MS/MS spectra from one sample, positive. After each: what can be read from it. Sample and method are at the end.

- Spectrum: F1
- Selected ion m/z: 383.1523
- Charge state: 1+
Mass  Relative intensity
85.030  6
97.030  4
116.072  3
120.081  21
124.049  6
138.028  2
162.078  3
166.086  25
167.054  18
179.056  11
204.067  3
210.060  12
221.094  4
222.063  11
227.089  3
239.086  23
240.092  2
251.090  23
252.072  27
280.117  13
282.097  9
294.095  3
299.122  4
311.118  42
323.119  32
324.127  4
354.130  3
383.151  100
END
Low-mass fragments fit 162.078 C7H8N5+, 120.081 C8H10N+. Often a marker: 120.081 (phenylalanine immonium); isomers are possible. RT 36 s.

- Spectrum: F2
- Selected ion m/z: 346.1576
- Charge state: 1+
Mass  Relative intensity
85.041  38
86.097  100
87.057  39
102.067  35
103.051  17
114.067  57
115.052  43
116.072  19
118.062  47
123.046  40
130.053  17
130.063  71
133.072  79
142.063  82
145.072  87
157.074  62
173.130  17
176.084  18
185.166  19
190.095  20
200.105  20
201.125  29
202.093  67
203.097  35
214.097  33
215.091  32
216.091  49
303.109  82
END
Low-mass fragments fit 86.097 C5H12N+. Often a marker: 86.097 (leucine or isoleucine immonium); isomers are possible. RT 37 s.

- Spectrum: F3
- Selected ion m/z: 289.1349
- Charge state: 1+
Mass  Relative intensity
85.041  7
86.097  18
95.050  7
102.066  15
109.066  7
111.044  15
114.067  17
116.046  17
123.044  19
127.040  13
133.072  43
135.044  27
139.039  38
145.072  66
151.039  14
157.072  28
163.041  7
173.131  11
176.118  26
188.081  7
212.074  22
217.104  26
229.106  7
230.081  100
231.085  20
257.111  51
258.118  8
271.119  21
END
Possibly a dimer of the ion at 145.072. Neutral losses: CH4O to 257.111. Low-mass fragments fit 114.067 C4H8N3O+, 102.066 C3H8N3O+, 86.097 C5H12N+. Often a marker: 86.097 (leucine or isoleucine immonium); isomers are possible. RT 39 s.

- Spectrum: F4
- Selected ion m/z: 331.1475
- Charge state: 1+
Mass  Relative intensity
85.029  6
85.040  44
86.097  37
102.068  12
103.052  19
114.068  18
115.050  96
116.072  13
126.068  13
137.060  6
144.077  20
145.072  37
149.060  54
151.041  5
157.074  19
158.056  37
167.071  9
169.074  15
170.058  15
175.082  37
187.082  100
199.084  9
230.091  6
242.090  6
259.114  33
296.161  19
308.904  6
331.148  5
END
Low-mass fragments fit 144.077 C5H10N3O2+, 137.060 C8H9O2+, 115.050 C4H7N2O2+, 86.097 C5H12N+, 85.040 C3H5N2O+. Often a marker: 86.097 (leucine or isoleucine immonium); isomers are possible. RT 40 s.

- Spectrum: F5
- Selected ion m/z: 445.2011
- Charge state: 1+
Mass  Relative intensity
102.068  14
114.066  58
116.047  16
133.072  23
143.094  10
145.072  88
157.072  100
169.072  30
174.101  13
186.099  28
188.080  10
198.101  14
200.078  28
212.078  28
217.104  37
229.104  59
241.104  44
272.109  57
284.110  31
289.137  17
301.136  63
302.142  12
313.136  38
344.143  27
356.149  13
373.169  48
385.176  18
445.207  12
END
Low-mass fragments fit 169.072 C6H9N4O2+, 114.066 C4H8N3O+. RT 53 s.

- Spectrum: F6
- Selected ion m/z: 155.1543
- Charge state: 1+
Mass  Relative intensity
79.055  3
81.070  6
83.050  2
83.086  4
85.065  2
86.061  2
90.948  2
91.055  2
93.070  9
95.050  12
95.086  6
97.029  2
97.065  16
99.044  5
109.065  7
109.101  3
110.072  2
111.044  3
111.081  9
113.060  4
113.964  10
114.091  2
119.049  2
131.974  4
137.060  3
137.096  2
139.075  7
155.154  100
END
Low-mass fragments fit 109.101 C8H13+, 95.086 C7H11+, 83.086 C6H11+, 81.070 C6H9+. RT 71 s.

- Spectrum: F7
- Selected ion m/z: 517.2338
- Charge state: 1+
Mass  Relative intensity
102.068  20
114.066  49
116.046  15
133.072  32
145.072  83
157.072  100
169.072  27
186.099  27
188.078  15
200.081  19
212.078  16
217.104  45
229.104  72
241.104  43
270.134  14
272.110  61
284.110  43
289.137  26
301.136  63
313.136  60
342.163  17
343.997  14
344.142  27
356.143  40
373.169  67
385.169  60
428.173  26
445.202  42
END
Low-mass fragments fit 169.072 C6H9N4O2+, 114.066 C4H8N3O+. RT 97 s.

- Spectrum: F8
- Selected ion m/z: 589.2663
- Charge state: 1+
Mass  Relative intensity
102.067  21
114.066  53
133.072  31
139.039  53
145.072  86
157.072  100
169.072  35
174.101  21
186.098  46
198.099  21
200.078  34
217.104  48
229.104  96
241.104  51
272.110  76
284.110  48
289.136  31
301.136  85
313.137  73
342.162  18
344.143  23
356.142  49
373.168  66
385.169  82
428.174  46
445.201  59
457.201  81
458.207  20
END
Low-mass fragments fit 169.072 C6H9N4O2+, 139.039 C7H7O3+, 114.066 C4H8N3O+, 102.067 C3H8N3O+. RT 102 s.

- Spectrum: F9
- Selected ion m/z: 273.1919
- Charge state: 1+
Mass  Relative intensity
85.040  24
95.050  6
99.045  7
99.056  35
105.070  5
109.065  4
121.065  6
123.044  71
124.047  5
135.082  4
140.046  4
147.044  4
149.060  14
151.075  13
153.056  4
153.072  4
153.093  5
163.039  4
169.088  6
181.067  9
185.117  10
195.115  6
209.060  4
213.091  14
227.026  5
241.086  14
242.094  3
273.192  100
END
Low-mass fragments fit 99.056 C4H7N2O+, 85.040 C3H5N2O+. RT 103 s.

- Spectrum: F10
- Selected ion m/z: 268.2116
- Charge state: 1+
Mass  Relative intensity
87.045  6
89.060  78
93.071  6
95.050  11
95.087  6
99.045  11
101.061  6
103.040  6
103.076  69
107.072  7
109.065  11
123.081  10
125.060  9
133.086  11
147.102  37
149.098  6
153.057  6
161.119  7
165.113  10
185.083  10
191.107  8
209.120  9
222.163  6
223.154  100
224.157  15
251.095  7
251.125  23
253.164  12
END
C12H30NO5+; most likely C12H26O5 as [M+NH4]+. No structure assigned. Class: Organooxygen compounds. Confidence 0.80. RT 106 s.
Assigned peaks: 89.060 = C4H9O2+; 95.050 = C6H7O+; 99.045 = C5H7O2+; 103.076 = C5H11O2+; 109.065 = C7H9O+; 123.081 = C8H11O+; 125.060 = C7H9O2+; 133.086 = C6H13O3+; 147.102 = C7H15O3+; 165.113 = C7H17O4+; 223.154 = C10H23O5+ loss of C2H7N

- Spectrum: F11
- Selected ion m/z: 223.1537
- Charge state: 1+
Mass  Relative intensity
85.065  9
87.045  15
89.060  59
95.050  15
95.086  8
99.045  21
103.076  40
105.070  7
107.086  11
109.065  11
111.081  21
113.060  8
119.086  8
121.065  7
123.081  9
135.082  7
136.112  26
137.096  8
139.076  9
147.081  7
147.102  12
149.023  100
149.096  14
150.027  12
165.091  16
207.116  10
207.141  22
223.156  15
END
C10H23O5+; most likely C10H22O5 as [M+H]+. No structure assigned. Confidence 0.89. RT 106 s.
Assigned peaks: 85.065 = C5H9O+; 87.045 = C4H7O2+; 89.060 = C4H9O2+; 95.050 = C6H7O+; 95.086 = C7H11+; 99.045 = C5H7O2+; 103.076 = C5H11O2+; 105.070 = C8H9+; 107.086 = C8H11+; 109.065 = C7H9O+; 111.081 = C7H11O+; 113.060 = C6H9O2+; 119.086 = C9H11+; 121.065 = C8H9O+; 123.081 = C8H11O+; 137.096 = C9H13O+ loss of CH10O4; 139.076 = C8H11O2+ loss of C2H12O3; 147.102 = C7H15O3+ loss of C3H8O2; 223.156 = C10H23O5+ (precursor)

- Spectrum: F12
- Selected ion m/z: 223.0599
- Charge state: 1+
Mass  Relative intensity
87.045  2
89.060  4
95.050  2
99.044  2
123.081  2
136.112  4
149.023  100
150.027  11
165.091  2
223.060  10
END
C11H11O5+; most likely C11H10O5 as [M+H]+. No structure assigned. Confidence 0.77. RT 110 s.
Assigned peaks: 149.023 = C8H5O3+ loss of C3H6O2; 223.060 = C11H11O5+ (precursor)
Candidates for C11H10O5 [M+H]+, with the chance of each: 2-(oxiran-2-ylmethoxycarbonyl)benzoic acid, O=C(O)c1ccccc1C(=O)OCC1CO1, p=0.09; 4-hydroxy-4,5-dihydro-3H-2,6-benzodioxonine-1,7-dione, O=C1OCC(O)COC(=O)c2ccccc21, p=0.06; other, p=0.85

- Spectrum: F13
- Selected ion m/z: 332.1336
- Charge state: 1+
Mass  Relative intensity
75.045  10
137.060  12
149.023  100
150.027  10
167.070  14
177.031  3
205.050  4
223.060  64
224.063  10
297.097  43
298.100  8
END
Tentatively bis(2,3-dihydroxypropyl) benzene-1,2-dicarboxylate, O=C(OCC(O)CO)c1ccccc1C(=O)OCC(O)CO or a related isomer (C14H18O8, [M+NH4]+). Class: Benzene and substituted derivatives. Confidence 0.50. RT 113 s.
Assigned peaks: 75.045 = C3H7O2+; 137.060 = C8H9O2+; 149.023 = C8H5O3+; 167.070 = C9H11O3+; 205.050 = C11H9O4+; 223.060 = C11H11O5+; 297.097 = C14H17O7+ loss of H2O + NH3
Candidates for C14H18O8 [M+NH4]+, with the chance of each: bis(2,3-dihydroxypropyl) benzene-1,2-dicarboxylate, O=C(OCC(O)CO)c1ccccc1C(=O)OCC(O)CO, p=0.35; bis(2,3-dihydroxypropyl) benzene-1,4-dicarboxylate, O=C(OCC(O)CO)c1ccc(C(=O)OCC(O)CO)cc1, p=0.05; other, p=0.60

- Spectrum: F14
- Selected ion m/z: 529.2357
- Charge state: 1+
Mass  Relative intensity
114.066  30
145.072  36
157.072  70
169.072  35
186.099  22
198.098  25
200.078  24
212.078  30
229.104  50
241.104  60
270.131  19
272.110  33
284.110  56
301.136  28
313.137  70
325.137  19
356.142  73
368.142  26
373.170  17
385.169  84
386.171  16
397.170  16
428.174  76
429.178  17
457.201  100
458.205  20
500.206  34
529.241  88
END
Low-mass fragments fit 114.066 C4H8N3O+. RT 117 s.

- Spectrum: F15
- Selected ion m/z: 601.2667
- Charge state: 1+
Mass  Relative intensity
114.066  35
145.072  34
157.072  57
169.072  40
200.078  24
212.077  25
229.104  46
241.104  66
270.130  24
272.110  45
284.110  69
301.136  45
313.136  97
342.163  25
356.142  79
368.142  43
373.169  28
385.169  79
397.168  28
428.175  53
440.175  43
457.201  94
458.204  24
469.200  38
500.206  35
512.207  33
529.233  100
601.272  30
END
Low-mass fragments fit 169.072 C6H9N4O2+, 114.066 C4H8N3O+. RT 119 s.

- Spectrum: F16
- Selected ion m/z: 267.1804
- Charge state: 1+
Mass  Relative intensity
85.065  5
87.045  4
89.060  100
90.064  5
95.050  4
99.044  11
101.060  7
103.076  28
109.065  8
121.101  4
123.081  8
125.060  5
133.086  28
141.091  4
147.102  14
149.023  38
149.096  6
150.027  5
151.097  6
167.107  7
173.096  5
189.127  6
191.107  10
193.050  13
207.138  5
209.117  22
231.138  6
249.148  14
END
C12H27O6+; most likely C12H26O6 as [M+H]+. No structure assigned. Confidence 0.88. RT 121 s.
Assigned peaks: 85.065 = C5H9O+; 87.045 = C4H7O2+; 89.060 = C4H9O2+; 95.050 = C6H7O+; 99.044 = C5H7O2+; 101.060 = C5H9O2+; 103.076 = C5H11O2+; 109.065 = C7H9O+; 121.101 = C9H13+; 123.081 = C8H11O+; 125.060 = C7H9O2+; 133.086 = C6H13O3+; 141.091 = C8H13O2+; 147.102 = C7H15O3+; 149.096 = C10H13O+; 151.097 = C6H15O4+; 167.107 = C10H15O2+

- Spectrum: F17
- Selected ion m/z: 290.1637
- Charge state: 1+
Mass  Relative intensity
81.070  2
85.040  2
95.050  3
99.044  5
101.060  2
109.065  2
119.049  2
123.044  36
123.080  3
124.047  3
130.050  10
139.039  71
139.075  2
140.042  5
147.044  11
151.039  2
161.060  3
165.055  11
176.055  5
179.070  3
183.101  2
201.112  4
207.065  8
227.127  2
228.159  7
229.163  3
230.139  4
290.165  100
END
Low-mass fragments fit 99.044 C5H7O2+. RT 121 s.

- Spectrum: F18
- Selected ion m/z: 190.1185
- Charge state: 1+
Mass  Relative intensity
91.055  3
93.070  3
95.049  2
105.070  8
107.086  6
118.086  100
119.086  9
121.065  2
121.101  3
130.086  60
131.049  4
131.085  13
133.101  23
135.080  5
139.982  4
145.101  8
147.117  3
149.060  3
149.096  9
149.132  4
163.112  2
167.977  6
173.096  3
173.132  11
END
C7H16N3O3+; most likely C7H15N3O3 as [M+H]+. No structure assigned. Confidence 0.82. RT 130 s.
Assigned peaks: 118.086 = C5H12NO2+ loss of C2H4N2O; 130.086 = C6H12NO2+ loss of CH4N2O
Candidates for C7H15N3O3 [M+H]+, with the chance of each: ethyl 3-amino-3-(carbamoylamino)butanoate, CCOC(=O)CC(C)(N)NC(N)=O, p=0.10; other, p=0.90

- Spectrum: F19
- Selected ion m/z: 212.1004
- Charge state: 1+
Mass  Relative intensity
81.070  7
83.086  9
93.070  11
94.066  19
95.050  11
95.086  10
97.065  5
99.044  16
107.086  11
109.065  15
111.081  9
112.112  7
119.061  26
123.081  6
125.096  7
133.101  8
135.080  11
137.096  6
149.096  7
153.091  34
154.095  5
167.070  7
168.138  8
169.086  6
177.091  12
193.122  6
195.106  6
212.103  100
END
Low-mass fragments fit 99.044 C5H7O2+. RT 130 s.

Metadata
Source given for the study: environmental samples
Instrument: Q-Exactive
Preparation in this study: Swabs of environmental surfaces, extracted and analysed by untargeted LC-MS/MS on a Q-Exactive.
Setting: human habitat
Material: environmental swab
Project: MS Human Habitat Group 2
